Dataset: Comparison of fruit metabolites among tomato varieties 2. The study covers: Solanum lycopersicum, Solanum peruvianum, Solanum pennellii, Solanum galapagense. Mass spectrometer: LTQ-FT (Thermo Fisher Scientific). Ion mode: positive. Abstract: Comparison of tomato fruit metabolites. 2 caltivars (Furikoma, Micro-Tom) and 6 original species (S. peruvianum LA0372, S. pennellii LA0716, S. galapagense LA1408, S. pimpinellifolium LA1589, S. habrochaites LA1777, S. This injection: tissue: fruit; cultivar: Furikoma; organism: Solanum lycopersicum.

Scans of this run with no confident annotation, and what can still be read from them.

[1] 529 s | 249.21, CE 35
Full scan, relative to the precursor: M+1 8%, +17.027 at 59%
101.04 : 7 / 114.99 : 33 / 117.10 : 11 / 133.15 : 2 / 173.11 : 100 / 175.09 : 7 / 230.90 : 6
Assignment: Best ion formula, uncertain: C13H29O4+. This spectrum alone may not be enough to confirm it.

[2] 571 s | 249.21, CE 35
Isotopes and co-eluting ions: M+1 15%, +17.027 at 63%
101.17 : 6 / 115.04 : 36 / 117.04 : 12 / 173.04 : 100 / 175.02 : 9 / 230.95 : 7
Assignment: Best ion formula, uncertain: C13H29O4+. This spectrum alone may not be enough to confirm it.

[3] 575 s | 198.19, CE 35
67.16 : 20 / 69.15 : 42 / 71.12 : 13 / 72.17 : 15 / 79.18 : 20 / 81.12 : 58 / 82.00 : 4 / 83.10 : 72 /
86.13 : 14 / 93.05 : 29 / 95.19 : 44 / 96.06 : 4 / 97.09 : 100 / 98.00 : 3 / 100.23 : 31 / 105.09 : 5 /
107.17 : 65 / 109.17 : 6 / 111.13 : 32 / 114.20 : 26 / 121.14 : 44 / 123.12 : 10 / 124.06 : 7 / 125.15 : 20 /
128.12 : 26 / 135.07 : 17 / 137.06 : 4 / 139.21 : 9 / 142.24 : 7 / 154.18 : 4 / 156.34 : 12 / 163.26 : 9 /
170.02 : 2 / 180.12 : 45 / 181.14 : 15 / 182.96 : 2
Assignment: Best ion formula, uncertain: C12H24NO+. A better scan would help confirm this.

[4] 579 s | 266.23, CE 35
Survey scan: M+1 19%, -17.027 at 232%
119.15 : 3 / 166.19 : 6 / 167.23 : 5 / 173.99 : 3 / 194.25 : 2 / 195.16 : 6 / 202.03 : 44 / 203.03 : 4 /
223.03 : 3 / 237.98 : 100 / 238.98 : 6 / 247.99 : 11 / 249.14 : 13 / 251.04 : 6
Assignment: Best ion formula, uncertain: C13H32NO4+. This spectrum alone may not be enough to confirm it.

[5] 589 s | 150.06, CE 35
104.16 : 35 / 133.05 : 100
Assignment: The ion is C5H12NO2S+. A better scan would help confirm this.

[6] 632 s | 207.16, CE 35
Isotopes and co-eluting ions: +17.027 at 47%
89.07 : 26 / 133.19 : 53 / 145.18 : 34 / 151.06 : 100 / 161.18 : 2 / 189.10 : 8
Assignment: Best ion formula, uncertain: C10H23O4+. This spectrum alone may not be enough to confirm it.

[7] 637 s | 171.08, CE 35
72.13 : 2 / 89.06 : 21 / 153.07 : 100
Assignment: Best ion formula, uncertain: C7H11N2O3+. A better scan would help confirm this.

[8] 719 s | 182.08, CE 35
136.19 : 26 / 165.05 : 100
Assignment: The ion is C9H12NO3+. A better scan would help confirm this.

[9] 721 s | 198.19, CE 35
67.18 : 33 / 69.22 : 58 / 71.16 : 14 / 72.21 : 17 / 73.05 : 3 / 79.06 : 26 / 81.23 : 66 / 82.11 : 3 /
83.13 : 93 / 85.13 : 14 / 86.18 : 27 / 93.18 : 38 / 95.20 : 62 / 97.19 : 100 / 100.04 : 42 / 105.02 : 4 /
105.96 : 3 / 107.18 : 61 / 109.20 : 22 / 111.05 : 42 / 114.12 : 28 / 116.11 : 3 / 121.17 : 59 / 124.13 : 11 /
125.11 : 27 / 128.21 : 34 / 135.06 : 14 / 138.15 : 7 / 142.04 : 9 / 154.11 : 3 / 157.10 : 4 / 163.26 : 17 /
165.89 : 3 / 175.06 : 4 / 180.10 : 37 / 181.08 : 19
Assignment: Best ion formula, uncertain: C12H24NO+. This spectrum alone may not be enough to confirm it.

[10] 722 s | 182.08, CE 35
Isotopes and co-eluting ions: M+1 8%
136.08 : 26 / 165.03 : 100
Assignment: The ion is C9H12NO3+. A better scan would help confirm this.

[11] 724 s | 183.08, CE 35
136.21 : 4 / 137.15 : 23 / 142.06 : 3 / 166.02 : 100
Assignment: The ion is C9H12NO3+. The selected precursor is its M+1 isotope peak.

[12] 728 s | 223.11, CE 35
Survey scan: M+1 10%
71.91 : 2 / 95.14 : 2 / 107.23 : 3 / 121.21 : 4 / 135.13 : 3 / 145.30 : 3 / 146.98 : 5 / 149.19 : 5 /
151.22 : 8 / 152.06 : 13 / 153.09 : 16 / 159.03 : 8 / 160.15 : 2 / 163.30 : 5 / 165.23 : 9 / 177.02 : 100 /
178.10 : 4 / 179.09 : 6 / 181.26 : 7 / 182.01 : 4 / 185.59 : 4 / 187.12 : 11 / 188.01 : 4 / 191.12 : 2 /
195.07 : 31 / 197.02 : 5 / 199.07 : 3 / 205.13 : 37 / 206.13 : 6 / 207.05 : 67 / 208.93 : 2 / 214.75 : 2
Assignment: Best ion formula, uncertain: C11H15N2O3+. Another ion of the same compound would help confirm this.

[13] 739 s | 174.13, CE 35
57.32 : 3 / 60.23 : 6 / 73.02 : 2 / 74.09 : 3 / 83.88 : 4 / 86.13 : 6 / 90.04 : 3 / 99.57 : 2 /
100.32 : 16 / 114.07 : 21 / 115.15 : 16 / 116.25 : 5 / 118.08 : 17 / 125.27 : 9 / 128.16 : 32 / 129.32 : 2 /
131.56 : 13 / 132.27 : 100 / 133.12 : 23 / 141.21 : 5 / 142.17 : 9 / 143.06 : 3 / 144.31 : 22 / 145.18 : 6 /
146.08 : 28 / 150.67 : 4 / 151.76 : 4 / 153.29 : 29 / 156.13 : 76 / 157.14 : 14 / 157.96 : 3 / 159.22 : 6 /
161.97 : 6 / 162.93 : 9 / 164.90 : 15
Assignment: Best ion formula, uncertain: C9H20NS+. This spectrum alone may not be enough to confirm it.

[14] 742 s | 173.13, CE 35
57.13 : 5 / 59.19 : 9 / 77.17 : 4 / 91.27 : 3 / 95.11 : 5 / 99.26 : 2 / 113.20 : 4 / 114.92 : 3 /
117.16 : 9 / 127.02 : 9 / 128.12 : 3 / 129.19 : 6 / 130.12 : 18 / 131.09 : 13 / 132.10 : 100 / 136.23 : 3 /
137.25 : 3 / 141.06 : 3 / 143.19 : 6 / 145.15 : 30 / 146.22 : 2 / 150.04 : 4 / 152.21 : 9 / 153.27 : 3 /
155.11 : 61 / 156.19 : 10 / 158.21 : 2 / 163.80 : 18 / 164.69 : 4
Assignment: Best ion formula, uncertain: C8H17N2O2+. Another ion of the same compound would help confirm this.

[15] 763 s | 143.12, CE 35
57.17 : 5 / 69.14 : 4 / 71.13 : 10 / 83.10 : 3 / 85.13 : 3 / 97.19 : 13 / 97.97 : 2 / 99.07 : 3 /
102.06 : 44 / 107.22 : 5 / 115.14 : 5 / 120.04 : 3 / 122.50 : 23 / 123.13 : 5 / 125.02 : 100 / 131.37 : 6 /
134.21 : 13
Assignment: Best ion formula, uncertain: C7H15N2O+. This spectrum alone may not be enough to confirm it.

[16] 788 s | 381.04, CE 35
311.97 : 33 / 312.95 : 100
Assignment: Likely inorganic or metal-containing ion. A better scan would help confirm this.
